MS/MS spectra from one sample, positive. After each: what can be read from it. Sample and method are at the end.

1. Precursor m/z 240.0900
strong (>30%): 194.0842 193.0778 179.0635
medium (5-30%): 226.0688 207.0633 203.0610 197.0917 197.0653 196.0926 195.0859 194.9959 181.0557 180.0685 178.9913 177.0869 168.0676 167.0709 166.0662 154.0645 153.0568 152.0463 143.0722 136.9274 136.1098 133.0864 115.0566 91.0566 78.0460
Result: Best ion formula, uncertain: C8H18NO5S+. Estimated probability 0.58. Elutes at 3.5 min.
Peaks:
  91.0566 C4H11S+
  115.0566 C6H11S+
  133.0864 C6H13O3+
  153.0568 C5H13O3S+
  168.0676 C5H14NO3S+
  180.0685 C6H14NO3S+
  194.0842 C7H16NO3S+

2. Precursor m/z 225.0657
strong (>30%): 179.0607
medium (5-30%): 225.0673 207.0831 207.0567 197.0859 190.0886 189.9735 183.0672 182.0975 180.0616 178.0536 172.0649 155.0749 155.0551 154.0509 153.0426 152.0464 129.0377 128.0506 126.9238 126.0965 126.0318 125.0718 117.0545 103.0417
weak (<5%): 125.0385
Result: [M+H]+ of C13H8N2O2; best candidate, uncertain: phenazine-1-carboxylic acid, O=C(O)c1cccc2nc3ccccc3nc12. Estimated probability 0.61. Elutes at 4.0 min.
Peaks:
  179.0607 C12H7N2+
  225.0673 precursor
Chance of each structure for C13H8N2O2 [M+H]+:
  0.61 phenazine-1-carboxylic acid, O=C(O)c1cccc2nc3ccccc3nc12
  0.39 something else

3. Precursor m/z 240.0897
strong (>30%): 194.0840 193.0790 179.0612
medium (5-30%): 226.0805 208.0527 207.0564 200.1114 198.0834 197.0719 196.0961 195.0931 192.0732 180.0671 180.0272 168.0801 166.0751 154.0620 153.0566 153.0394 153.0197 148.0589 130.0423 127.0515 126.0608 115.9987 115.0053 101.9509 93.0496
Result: Mass differences fit CH2O2 to 194.0840, C2H4O2 to 180.0671. No formula scored well. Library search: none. Elutes at 4.1 min.

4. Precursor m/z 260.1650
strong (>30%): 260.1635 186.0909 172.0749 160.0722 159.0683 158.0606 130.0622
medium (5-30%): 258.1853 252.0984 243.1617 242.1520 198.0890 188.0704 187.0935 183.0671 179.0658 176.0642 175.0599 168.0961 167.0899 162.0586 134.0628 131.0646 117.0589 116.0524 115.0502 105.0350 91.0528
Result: Likely formula C16H21NO2 ([M+H]+, ion C16H22NO2+). Some main peaks are unassigned, so the spectrum may be mixed. Elutes at 4.5 min.

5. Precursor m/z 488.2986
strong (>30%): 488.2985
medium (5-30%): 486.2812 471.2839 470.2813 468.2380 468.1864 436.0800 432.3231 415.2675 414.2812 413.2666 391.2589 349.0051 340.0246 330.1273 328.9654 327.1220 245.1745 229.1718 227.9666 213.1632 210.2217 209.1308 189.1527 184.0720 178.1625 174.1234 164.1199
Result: Best ion formula, uncertain: C26H43NNaO6+. Elutes at 5.0 min.

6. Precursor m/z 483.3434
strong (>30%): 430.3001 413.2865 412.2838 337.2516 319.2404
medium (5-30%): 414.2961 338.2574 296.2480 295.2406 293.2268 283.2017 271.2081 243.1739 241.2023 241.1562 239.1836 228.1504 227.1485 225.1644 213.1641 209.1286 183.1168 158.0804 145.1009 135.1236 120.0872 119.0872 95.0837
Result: [M+NH4]+ of C26H43NO6; best candidate, uncertain: glycocholic acid, CC(CCC(=O)NCC(=O)O)C1CCC2C3C(O)CC4CC(O)CCC4(C)C3CC(O)C12C. Estimated probability 0.61. Elutes at 5.1 min.
Peaks:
  145.1009 C11H13+
  158.0804 C7H12NO3+
  183.1168 C14H15+
  209.1286 C11H17N2O2+
  213.1641 C16H21+
  225.1644 C17H21+
  228.1504 C16H20O+•
  241.1562 C12H21N2O3+
  243.1739 C17H23O+
  283.2017 C15H27N2O3+
  319.2404 C24H31+
  337.2516 C24H33O+
  412.2838 C26H38NO3+
Chance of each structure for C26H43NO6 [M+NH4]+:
  0.61 glycocholic acid, CC(CCC(=O)NCC(=O)O)C1CCC2C3C(O)CC4CC(O)CCC4(C)C3CC(O)C12C
  0.12 CC(CCC(=O)NCC(=O)O)C1CCC2C3(O)CCC4CC(O)CCC4(C)C3CC(O)C12C
  0.04 CC(CCC(=O)NCC(=O)O)C1CCC2C3CC(O)C4CC(O)CCC4(C)C3CC(O)C12C
  0.23 something else

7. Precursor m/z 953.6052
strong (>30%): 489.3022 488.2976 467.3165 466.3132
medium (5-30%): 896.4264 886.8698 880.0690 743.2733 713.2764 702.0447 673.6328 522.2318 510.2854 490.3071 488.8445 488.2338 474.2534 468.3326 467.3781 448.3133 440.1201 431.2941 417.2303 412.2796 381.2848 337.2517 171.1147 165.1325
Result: Best ion formula, uncertain: C52H86N2NaO12+. Estimated probability 0.88. Elutes at 5.1 min.
Peaks:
  412.2796 C24H39NNaO3+
  440.1201 C19H22NO11+
  467.3165 C30H43O4+
  467.3781 C25H52N2NaO4+
  468.3326 C26H46NO6+
  474.2534 C19H40NO12+
  673.6328 C45H82N2Na+

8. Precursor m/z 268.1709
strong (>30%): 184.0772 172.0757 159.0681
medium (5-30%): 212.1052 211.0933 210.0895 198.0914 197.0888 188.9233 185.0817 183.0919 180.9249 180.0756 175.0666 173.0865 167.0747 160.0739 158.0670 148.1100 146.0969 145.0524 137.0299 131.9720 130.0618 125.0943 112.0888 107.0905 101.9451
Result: Fragments with one fitting formula: 146.0969 C10H12N+. No formula scored well. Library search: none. Elutes at 5.4 min.

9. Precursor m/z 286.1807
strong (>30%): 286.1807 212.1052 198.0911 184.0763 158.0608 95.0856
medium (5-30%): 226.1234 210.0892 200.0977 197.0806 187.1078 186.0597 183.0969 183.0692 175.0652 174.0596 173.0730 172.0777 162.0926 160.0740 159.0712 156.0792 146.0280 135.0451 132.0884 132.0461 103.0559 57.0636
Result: Tentative formulas, best first: C18H24NO2+, score 0.62. The first would be C18H23NO2 as [M+H]+. If C18H24NO2+: main product ions: 226.1234 C15H16NO+, 212.1052 C14H14NO+, 198.0911 C13H12NO+, 184.0763 C12H10NO+, 158.0608 C10H8NO+, 135.0451 C8H7O2+, 95.0856 C7H11+. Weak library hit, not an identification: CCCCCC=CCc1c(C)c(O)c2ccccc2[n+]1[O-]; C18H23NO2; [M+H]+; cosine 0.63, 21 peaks. Elutes at 5.5 min.

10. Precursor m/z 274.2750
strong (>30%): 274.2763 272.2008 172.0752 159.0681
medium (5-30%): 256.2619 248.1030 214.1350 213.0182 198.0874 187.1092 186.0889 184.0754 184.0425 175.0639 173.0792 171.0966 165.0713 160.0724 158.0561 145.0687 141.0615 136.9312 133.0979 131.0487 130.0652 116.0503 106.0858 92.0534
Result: Best ion formula, uncertain: C16H36NO2+. This scan alone may not settle the call. Some main peaks are unassigned, so the spectrum may be mixed. Elutes at 5.6 min.

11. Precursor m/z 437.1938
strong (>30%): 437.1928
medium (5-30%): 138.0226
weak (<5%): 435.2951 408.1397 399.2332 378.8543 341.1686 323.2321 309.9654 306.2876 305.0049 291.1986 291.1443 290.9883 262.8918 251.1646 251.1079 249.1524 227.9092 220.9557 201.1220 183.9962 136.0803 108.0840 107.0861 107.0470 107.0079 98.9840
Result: Best ion formula, uncertain: C24H30NaO6+. This scan alone may not settle the call. Elutes at 6.2 min.

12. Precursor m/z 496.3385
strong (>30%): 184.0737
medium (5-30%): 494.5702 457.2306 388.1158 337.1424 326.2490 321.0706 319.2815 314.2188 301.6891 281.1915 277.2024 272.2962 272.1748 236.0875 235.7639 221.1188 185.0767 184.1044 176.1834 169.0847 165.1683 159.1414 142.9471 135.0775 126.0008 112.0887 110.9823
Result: Best ion formula, uncertain: C24H51NO7P+. Estimated probability 0.77. Elutes at 6.6 min.
Peaks:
  169.0847 C9H13O3+
  184.0737 C5H15NO4P+
  272.2962 C17H38NO+
  319.2815 C18H39O4+

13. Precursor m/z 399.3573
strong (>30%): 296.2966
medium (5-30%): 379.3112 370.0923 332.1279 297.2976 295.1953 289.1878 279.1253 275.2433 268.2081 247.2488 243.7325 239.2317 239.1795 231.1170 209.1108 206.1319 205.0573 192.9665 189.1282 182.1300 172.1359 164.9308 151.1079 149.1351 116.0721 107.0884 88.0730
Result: Best ion formula, uncertain: C23H47N2O3+. Some main peaks are unassigned, so the spectrum may be mixed. Elutes at 6.7 min.

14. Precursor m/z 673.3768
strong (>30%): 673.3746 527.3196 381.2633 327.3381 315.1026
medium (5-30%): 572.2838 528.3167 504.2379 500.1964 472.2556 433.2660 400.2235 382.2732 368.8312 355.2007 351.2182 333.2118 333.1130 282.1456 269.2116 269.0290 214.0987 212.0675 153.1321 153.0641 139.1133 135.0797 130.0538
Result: Best ion formula, uncertain: C32H58NaO13+. This scan alone may not settle the call. Estimated probability 0.79. Elutes at 6.8 min.
Peaks:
  135.0797 C9H11O+
  212.0675 C10H12O5+•
  214.0987 C14H14O2+•
  269.0290 C11H9O8+
  269.2116 C16H29O3+
  351.2182 C20H31O5+
  382.2732 C22H38O5+•
  572.2838 C26H45NaO12+•
  673.3746 precursor
Chance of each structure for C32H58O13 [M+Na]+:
  0.28 Rha-Rha-C10-C10, CCCCCCCC(CC(=O)O)OC(=O)CC(CCCCCCC)OC1OC(C)C(O)C(O)C1OC1OC(C)C(O)C(O)C1O
  0.08 CCCCCC(C)C(CC(=O)O)OC(=O)CC(OC1OC(C)C(O)C(O)C1OC1OC(C)C(O)C(O)C1O)C(C)CCCCC
  0.07 CCCCCCCC(CC(=O)O)OC(=O)CC(CCCCCCC)OC1OC(C)C(O)C(OC2OC(C)C(O)C(O)C2O)C1O
  0.57 something else

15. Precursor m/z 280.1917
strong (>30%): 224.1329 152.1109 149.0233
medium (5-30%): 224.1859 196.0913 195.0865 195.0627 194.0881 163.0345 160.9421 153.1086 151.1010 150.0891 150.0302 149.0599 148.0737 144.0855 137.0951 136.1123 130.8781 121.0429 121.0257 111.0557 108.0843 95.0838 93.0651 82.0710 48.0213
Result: Best ion formula, uncertain: C16H26NO3+. Some main peaks are unassigned, so the spectrum may be mixed. Elutes at 6.8 min.

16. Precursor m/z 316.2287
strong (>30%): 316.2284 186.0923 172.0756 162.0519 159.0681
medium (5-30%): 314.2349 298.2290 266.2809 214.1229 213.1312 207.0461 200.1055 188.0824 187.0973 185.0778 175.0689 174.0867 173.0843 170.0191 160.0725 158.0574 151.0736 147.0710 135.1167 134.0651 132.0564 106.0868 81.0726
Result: Best ion formula, uncertain: C20H30NO2+. Estimated probability 0.82. Elutes at 6.9 min.
Peaks:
  106.0868 C4H12NO2+
  132.0564 C9H8O+•
  135.1167 C10H15+
  159.0681 C10H9NO+•
  172.0756 C11H10NO+
  173.0843 C11H11NO+•
  186.0923 C12H12NO+
  188.0824 C12H12O2+•
  200.1055 C13H14NO+
  214.1229 C14H16NO+
  316.2284 precursor

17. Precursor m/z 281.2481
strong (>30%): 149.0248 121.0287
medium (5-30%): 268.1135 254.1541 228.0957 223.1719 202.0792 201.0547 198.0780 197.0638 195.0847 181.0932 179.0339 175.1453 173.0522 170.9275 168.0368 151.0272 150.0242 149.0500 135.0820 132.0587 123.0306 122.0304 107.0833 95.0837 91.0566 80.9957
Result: Best ion formula, uncertain: C18H33O2+. Some main peaks are unassigned, so the spectrum may be mixed. Elutes at 6.9 min.

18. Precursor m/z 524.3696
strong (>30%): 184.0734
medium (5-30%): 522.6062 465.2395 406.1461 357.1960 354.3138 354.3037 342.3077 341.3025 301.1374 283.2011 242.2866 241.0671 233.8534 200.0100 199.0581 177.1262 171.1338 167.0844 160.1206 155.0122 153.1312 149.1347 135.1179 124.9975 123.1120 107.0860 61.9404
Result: Best ion formula, uncertain: C26H55NO7P+. Estimated probability 0.87. Elutes at 7.3 min.
Peaks:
  107.0860 C8H11+
  167.0844 C13H11+
  177.1262 C12H17O+
  184.0734 C5H15NO4P+
  283.2011 C13H32O4P+
  341.3025 C21H41O3+
  354.3138 C25H40N+

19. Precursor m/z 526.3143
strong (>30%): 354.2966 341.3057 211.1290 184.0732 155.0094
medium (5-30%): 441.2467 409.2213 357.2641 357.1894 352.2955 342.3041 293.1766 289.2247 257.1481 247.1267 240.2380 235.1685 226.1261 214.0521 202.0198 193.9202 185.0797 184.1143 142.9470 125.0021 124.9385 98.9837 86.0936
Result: Best ion formula, uncertain: C24H49NO9P+. Estimated probability 0.60. Elutes at 7.3 min.
Peaks:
  98.9837 H4O4P+
  155.0094 C3H8O5P+
  184.0732 C5H15NO4P+
  185.0797 C9H13O4+
  235.1685 C15H23O2+
  341.3057 C21H41O3+
  352.2955 C18H43NO3P+
  357.2641 C20H37O5+

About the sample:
Source: Pseudomonas aeruginosa
MS platform: maXis
Study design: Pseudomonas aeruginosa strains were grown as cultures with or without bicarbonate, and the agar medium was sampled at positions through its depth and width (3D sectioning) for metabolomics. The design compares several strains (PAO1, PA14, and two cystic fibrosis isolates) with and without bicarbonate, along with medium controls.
Treatment: no bicarbonate (control)
Strain: PACF09
Project: Bicarbonate and Pseudomonas 3D
Accession: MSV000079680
